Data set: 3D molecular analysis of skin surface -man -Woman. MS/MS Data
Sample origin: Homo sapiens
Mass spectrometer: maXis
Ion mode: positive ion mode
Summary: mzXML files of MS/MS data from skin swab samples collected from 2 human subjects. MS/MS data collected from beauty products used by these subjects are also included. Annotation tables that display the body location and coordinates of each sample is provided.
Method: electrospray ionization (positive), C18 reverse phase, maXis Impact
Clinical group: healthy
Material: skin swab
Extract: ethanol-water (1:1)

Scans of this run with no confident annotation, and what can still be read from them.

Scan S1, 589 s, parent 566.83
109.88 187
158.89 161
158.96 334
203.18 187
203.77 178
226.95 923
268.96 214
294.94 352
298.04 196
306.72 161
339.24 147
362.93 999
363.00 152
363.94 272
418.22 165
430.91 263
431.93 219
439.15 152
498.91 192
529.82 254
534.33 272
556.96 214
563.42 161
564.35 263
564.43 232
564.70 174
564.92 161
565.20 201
Likely inorganic or metal-containing ion. Confidence 0.65.

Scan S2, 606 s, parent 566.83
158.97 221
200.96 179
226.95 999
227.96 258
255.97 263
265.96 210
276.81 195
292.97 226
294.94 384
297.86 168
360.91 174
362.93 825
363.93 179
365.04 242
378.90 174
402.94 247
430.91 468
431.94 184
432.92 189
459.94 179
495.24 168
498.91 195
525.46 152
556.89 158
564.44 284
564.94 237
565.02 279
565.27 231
Likely inorganic or metal-containing ion. Confidence 0.65.

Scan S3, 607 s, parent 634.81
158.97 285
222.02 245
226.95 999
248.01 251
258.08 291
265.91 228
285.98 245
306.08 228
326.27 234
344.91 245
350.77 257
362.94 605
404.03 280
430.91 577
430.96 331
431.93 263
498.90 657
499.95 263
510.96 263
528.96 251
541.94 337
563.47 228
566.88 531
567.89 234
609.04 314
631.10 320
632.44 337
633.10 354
Likely inorganic or metal-containing ion. Confidence 0.65.
